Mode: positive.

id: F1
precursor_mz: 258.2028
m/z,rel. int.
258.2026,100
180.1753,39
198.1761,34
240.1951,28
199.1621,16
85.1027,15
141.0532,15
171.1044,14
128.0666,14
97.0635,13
Losses from the precursor: H2O to 240.1951. Small ions: 85.1027 C6H13+. RT 157 s.

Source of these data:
Source: Homo sapiens
MS platform: maXis
Study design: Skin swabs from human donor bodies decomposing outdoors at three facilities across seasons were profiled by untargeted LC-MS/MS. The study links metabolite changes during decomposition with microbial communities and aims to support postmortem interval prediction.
Treatment: decomposition of donor body outdoors
Material: skin swab
Clinical group: deceased
Extract: 80% methanol
Method: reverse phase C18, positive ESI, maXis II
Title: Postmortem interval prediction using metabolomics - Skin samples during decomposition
